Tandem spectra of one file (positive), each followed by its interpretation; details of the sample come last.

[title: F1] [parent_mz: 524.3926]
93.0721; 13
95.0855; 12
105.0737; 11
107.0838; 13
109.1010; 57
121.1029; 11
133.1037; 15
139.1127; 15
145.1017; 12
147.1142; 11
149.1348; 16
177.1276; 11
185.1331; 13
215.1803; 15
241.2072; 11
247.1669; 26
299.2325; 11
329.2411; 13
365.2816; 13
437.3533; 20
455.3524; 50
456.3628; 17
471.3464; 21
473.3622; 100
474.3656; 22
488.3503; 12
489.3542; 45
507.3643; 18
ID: Ion formula probably C30H54NO6+. (p = 0.59). Eluted at 291 s.
Possible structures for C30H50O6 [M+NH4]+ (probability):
Gymnemagenin, CC1(C)CC2C3=CCC4C5(C)CCC(O)C(C)(CO)C5CCC4(C)C3(C)CC(O)C2(CO)C(O)C1O: 0.14
CC1(C)CC2C3=CCC4C5(C)CCC(O)C(C)(C)C5CCC4(C)C3(C)C(O)C(O)C2(CO)C(O)C1O: 0.04
other: 0.82
Annotated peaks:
95.0855 C7H11+
107.0838 C8H11+
109.1010 C8H13+
139.1127 C9H15O+
145.1017 C11H13+
177.1276 C12H17O+
185.1331 C14H17+
215.1803 C16H23+
247.1669 C16H23O2+
456.3628 C26H50NO5+ (loss of C4H4O)
471.3464 C30H47O4+ (loss of 2 H2O + NH3)
489.3542 C30H49O5+ (loss of H2O + NH3)
507.3643 C30H51O6+ (loss of NH3)

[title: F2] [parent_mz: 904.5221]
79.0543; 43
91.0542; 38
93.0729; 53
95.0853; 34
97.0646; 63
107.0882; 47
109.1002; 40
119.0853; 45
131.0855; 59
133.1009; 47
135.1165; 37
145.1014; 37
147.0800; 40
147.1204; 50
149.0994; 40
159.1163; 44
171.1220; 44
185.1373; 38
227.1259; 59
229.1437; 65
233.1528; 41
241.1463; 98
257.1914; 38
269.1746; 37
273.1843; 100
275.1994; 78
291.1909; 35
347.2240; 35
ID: Ion formula probably C45H78NO17+. This scan alone may not settle the call. (p = 0.78). Eluted at 294 s.
Annotated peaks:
79.0543 C6H7+
91.0542 C7H7+
95.0853 C7H11+
97.0646 C6H9O+
109.1002 C8H13+
119.0853 C9H11+
131.0855 C10H11+
135.1165 C10H15+
145.1014 C11H13+
147.0800 C10H11O+
159.1163 C12H15+
227.1259 C12H19O4+
229.1437 C12H21O4+
233.1528 C15H21O2+
257.1914 C18H25O+
269.1746 C15H25O4+
273.1843 C18H25O2+
275.1994 C18H27O2+

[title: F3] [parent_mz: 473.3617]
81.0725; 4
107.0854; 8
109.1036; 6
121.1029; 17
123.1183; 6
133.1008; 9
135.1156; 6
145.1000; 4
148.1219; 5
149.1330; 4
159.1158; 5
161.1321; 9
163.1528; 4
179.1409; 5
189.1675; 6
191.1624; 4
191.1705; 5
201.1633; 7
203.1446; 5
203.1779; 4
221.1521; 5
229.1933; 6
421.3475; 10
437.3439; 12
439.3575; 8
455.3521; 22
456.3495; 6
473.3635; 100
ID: Likely formula C30H48O4 ([M+H]+, ion C30H49O4+). (p = 0.81). Eluted at 296 s.
Annotated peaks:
107.0854 C8H11+
123.1183 C9H15+
135.1156 C10H15+
145.1000 C11H13+
149.1330 C11H17+
159.1158 C12H15+
161.1321 C12H17+
179.1409 C12H19O+
191.1624 C10H23O3+
201.1633 C15H21+
203.1446 C14H19O+
203.1779 C15H23+
221.1521 C14H21O2+
229.1933 C17H25+
437.3439 C30H45O2+ (loss of 2 H2O)
455.3521 C30H47O3+ (loss of H2O)
473.3635 C30H49O4+ (precursor)

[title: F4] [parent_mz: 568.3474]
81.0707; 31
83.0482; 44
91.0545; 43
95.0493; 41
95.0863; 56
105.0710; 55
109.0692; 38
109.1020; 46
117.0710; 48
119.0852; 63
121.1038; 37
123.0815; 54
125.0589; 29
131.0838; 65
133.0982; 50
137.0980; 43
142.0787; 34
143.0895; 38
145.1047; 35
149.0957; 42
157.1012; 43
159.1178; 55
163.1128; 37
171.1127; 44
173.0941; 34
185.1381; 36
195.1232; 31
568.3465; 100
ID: Ion formula probably C30H50NO9+. Another ion of the same compound would help confirm this. (p = 0.65). Eluted at 296 s.
Annotated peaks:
81.0707 C6H9+
83.0482 C5H7O+
91.0545 C7H7+
95.0493 C6H7O+
95.0863 C7H11+
105.0710 C8H9+
109.1020 C8H13+
117.0710 C9H9+
119.0852 C9H11+
123.0815 C8H11O+
125.0589 C7H9O2+
131.0838 C10H11+
149.0957 C10H13O+
157.1012 C12H13+
159.1178 C12H15+
163.1128 C11H15O+
173.0941 C12H13O+
195.1232 C8H19O5+
568.3465 C30H50NO9+ (precursor)

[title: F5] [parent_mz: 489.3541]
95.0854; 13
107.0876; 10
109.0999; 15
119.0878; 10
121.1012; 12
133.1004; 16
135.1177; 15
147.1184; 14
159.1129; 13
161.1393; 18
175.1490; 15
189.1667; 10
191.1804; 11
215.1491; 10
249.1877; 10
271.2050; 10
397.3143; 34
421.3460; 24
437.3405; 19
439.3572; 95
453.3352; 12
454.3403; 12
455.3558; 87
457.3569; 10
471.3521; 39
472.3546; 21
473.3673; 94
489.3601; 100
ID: Ion formula probably C30H49O5+. This scan alone may not settle the call. Eluted at 306 s.

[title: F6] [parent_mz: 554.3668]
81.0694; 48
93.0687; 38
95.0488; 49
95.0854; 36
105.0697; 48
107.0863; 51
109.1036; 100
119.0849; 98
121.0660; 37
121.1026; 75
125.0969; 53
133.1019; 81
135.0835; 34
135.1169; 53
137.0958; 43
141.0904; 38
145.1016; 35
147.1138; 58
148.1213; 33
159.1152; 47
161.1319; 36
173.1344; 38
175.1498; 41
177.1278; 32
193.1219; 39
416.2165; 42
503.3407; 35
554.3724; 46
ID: Likely formula C30H48O8 ([M+NH4]+, ion C30H52NO8+). This scan alone may not settle the call. (p = 0.92). Eluted at 309 s.
Possible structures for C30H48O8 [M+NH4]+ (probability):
Pladienolide B, CCC(O)C(C)C1OC1CC(C)C=CC=C(C)C1OC(=O)CC(O)CCC(C)(O)C(OC(C)=O)C=CC1C: 0.15
other: 0.85
Annotated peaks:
81.0694 C6H9+
93.0687 C7H9+
95.0488 C6H7O+
95.0854 C7H11+
105.0697 C8H9+
107.0863 C8H11+
119.0849 C9H11+
121.0660 C8H9O+
125.0969 C8H13O+
135.1169 C10H15+
137.0958 C9H13O+
141.0904 C8H13O2+
145.1016 C11H13+
159.1152 C12H15+
161.1319 C12H17+
175.1498 C13H19+
177.1278 C12H17O+
193.1219 C12H17O2+
554.3724 C30H52NO8+ (precursor)

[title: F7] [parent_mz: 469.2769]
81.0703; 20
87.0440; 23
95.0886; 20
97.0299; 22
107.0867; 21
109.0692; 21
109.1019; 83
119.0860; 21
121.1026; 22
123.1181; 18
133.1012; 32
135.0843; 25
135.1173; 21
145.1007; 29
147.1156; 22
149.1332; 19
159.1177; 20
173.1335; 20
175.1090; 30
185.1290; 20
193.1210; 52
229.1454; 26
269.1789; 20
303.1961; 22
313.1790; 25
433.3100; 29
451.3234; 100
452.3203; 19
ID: Fragments with one fitting formula: 149.1332 C11H17+, 135.1173 C10H15+, 123.1181 C9H15+, 109.1019 C8H13+, 107.0867 C8H11+, 97.0299 C5H5O2+, 87.0440 C4H7O2+, 81.0703 C6H9+. Eluted at 312 s.

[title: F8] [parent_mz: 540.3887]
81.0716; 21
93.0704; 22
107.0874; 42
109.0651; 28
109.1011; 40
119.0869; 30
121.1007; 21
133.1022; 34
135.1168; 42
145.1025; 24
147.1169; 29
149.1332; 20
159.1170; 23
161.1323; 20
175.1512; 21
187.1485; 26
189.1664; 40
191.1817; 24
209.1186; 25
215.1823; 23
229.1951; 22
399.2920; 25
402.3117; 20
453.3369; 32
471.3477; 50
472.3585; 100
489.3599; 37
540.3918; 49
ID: Ion formula probably C30H54NO7+. (p = 0.82). Eluted at 314 s.
Annotated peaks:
81.0716 C6H9+
93.0704 C7H9+
109.0651 C7H9O+
109.1011 C8H13+
119.0869 C9H11+
135.1168 C10H15+
145.1025 C11H13+
147.1169 C11H15+
149.1332 C11H17+
159.1170 C12H15+
161.1323 C12H17+
187.1485 C14H19+
209.1186 C12H17O3+
229.1951 C17H25+
472.3585 C26H50NO6+ (loss of C4H4O)
540.3918 C30H54NO7+ (precursor)

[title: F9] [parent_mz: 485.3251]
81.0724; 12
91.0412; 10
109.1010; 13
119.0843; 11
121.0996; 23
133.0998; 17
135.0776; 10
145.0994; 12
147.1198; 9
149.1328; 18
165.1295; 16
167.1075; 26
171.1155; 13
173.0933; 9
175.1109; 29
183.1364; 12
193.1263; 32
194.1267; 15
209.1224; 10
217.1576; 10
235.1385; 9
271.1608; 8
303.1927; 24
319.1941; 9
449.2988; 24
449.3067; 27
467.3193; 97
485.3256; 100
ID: Ion formula probably C30H45O5+. (p = 0.81). Eluted at 315 s.
Annotated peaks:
109.1010 C8H13+
119.0843 C9H11+
145.0994 C11H13+
149.1328 C11H17+
167.1075 C10H15O2+
171.1155 C13H15+
175.1109 C12H15O+
183.1364 C11H19O2+
217.1576 C15H21O+
303.1927 C19H27O3+ (loss of C11H18O2)
449.2988 C30H41O3+ (loss of 2 H2O)
449.3067 C30H41O3+ (loss of 2 H2O)
467.3193 C30H43O4+ (loss of H2O)
485.3256 C30H45O5+ (precursor)

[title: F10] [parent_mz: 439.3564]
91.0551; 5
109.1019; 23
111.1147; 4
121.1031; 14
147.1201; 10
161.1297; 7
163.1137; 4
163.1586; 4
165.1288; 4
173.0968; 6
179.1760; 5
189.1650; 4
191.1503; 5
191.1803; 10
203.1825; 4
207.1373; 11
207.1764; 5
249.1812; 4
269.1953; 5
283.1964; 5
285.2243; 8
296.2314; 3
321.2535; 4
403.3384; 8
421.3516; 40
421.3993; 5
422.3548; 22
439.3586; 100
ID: Ion formula probably C30H47O2+. Eluted at 316 s.

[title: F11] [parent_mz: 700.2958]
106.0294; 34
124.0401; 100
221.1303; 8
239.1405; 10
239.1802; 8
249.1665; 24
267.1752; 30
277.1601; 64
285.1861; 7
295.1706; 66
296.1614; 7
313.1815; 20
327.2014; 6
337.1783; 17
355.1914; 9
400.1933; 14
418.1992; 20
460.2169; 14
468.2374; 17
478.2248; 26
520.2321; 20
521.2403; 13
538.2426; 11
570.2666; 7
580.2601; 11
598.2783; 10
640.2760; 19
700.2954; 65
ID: Ion formula probably C36H46NO13+. (p = 0.82). Eluted at 317 s.
Annotated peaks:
106.0294 C6H4NO+
124.0401 C6H6NO2+
221.1303 C17H17+
239.1405 C17H19O+
239.1802 C18H23+
249.1665 C12H25O5+
267.1752 C19H23O+
277.1601 C20H21O+
285.1861 C19H25O2+
295.1706 C20H23O2+
327.2014 C14H31O8+
337.1783 C22H25O3+
418.1992 C26H28NO4+
460.2169 C21H34NO10+
520.2321 C30H34NO7+ (loss of C6H12O6)
521.2403 C27H37O10+ (loss of C9H9NO3)
538.2426 C30H36NO8+ (loss of C6H10O5)
570.2666 C31H40NO9+ (loss of C5H6O4)
640.2760 C34H42NO11+ (loss of C2H4O2)
700.2954 C36H46NO13+ (precursor)

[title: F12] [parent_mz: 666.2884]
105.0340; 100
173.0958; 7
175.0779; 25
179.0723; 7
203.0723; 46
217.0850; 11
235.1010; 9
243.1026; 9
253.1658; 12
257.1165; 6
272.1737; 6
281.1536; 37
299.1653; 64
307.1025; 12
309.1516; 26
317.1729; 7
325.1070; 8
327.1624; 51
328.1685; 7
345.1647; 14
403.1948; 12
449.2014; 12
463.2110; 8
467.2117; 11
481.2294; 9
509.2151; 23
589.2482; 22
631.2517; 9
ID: Ion formula probably C34H45NNaO11+. Another ion of the same compound would help confirm this. (p = 0.58). Eluted at 319 s.
Annotated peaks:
105.0340 C7H5O+
173.0958 C12H13O+
243.1026 C15H15O3+
253.1658 C11H25O6+
299.1653 C19H23O3+
327.1624 C13H27O9+

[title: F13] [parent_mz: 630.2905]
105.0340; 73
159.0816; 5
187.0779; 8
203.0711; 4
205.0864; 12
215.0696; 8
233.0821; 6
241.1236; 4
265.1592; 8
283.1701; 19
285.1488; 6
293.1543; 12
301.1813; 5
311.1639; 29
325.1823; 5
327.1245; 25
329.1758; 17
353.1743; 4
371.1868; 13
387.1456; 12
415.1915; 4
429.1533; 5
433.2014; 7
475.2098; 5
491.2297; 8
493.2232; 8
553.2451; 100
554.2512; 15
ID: Ion formula probably C33H44NO11+. (p = 0.71). Eluted at 321 s.
Annotated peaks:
105.0340 C7H5O+
159.0816 C11H11O+
203.0711 C12H11O3+
205.0864 C12H13O3+
215.0696 C13H11O3+
233.0821 C13H13O4+
241.1236 C16H17O2+
265.1592 C19H21O+
283.1701 C19H23O2+
285.1488 C18H21O3+
293.1543 C20H21O2+
301.1813 C19H25O3+
311.1639 C20H23O3+
329.1758 C20H25O4+
353.1743 C22H25O4+
387.1456 C21H23O7+
415.1915 C20H31O9+
429.1533 C23H25O8+
491.2297 C26H35O9+ (loss of C7H9NO2)
493.2232 C29H33O7+ (loss of C4H11NO4)
553.2451 C31H37O9+ (loss of C2H7NO2)

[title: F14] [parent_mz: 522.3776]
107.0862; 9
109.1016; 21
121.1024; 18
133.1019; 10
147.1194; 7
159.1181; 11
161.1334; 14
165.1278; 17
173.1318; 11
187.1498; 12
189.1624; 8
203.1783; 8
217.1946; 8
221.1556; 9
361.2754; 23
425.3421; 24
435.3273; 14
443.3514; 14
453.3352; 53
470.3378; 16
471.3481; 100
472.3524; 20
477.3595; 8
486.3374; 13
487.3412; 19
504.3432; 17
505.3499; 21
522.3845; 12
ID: Likely formula C30H48O6 ([M+NH4]+, ion C30H52NO6+). (p = 0.94). Eluted at 322 s.
Annotated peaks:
107.0862 C8H11+
109.1016 C8H13+
159.1181 C12H15+
161.1334 C12H17+
165.1278 C11H17O+
173.1318 C13H17+
187.1498 C14H19+
189.1624 C14H21+
203.1783 C15H23+
217.1946 C16H25+
221.1556 C14H21O2+
361.2754 C23H37O3+ (loss of C7H15NO3)
425.3421 C29H45O2+ (loss of CH7NO4)
443.3514 C29H47O3+ (loss of CH5NO3)
477.3595 C29H49O5+ (loss of CH3NO)
487.3412 C30H47O5+ (loss of H2O + NH3)
505.3499 C30H49O6+ (loss of NH3)

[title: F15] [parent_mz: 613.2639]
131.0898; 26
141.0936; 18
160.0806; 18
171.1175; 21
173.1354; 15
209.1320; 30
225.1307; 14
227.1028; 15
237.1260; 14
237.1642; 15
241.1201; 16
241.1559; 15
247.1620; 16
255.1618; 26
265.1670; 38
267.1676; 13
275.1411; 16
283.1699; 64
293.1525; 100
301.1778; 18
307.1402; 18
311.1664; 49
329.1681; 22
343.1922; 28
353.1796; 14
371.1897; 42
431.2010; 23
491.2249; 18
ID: Ion formula probably C33H41O11+. (p = 0.81). Eluted at 325 s.
Annotated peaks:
171.1175 C13H15+
209.1320 C16H17+
225.1307 C9H21O6+
237.1260 C17H17O+
237.1642 C18H21+
241.1201 C16H17O2+
241.1559 C17H21O+
265.1670 C12H25O6+
275.1411 C20H19O+
283.1699 C19H23O2+
293.1525 C20H21O2+
301.1778 C19H25O3+
307.1402 C13H23O8+
353.1796 C15H29O9+
371.1897 C15H31O10+
491.2249 C26H35O9+ (loss of C7H6O2)

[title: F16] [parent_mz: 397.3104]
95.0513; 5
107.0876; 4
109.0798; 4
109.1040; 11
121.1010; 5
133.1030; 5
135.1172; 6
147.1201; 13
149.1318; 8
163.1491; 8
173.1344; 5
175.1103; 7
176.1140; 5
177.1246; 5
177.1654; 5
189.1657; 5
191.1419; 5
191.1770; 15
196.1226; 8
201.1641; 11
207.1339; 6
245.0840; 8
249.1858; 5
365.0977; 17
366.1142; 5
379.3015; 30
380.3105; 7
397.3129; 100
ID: Ion formula probably C27H41O2+. (p = 0.69). Eluted at 326 s.
Annotated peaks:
135.1172 C10H15+
149.1318 C11H17+
163.1491 C12H19+
175.1103 C12H15O+
177.1654 C13H21+
191.1419 C13H19O+
191.1770 C14H23+
201.1641 C15H21+ (loss of C12H20O2)
249.1858 C16H25O2+ (loss of C11H16)
379.3015 C27H39O+ (loss of H2O)
397.3129 C27H41O2+ (precursor)

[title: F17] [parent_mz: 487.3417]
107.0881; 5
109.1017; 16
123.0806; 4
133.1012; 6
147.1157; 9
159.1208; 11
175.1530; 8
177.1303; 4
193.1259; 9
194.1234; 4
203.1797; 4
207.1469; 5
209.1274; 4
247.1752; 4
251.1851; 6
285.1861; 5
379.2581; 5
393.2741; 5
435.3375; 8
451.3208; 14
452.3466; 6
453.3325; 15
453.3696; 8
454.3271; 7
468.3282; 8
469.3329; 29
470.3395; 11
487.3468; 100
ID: Ion formula C30H47O5+; adduct and structure open. Eluted at 327 s.

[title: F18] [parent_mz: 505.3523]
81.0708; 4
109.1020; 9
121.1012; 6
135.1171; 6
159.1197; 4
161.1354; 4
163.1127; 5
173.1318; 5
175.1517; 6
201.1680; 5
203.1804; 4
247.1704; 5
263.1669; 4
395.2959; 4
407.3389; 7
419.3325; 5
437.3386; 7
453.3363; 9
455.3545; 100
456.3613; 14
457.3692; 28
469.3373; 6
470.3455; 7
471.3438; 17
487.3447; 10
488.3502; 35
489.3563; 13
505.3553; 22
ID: Ion formula probably C30H49O6+. Eluted at 332 s.

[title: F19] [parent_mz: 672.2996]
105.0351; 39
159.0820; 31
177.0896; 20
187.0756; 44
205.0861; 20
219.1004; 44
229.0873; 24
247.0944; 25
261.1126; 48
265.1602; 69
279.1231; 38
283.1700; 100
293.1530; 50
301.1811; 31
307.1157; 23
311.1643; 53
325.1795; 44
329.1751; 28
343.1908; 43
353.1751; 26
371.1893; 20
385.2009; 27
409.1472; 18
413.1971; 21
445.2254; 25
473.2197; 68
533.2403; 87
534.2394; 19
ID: Tentatively C=C1C(OC(C)=O)C(OC(C)=O)C(=O)C(C)(C)C=CC(C)C(=O)C2(OC(C)=O)CC(C)C(OC(C)=O)C2C1OC(=O)c1ccccc1 or a related isomer (C35H42O12, [M+NH4]+). Class: Prenol lipids. (p = 0.52). Eluted at 338 s.
Annotated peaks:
105.0351 C7H5O+
159.0820 C11H11O+
177.0896 C11H13O2+
187.0756 C12H11O2+
205.0861 C12H13O3+
219.1004 C13H15O3+
229.0873 C14H13O3+
247.0944 C14H15O4+
261.1126 C15H17O4+
265.1602 C19H21O+
279.1231 C15H19O5+
283.1700 C19H23O2+
293.1530 C20H21O2+
301.1811 C19H25O3+
307.1157 C16H19O6+
311.1643 C20H23O3+
325.1795 C21H25O3+
329.1751 C20H25O4+
343.1908 C21H27O4+
353.1751 C22H25O4+
371.1893 C15H31O10+
385.2009 C23H29O5+
409.1472 C20H25O9+
473.2197 C26H33O8+ (loss of C9H13NO4)
533.2403 C28H37O10+ (loss of C7H9NO2)

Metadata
Species: Euphorbia cyparissias
Mass spectrometer: Maxis II q-TOF
Preparation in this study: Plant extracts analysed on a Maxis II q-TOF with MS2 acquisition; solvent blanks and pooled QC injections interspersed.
Data set: Various plant parts
Accession: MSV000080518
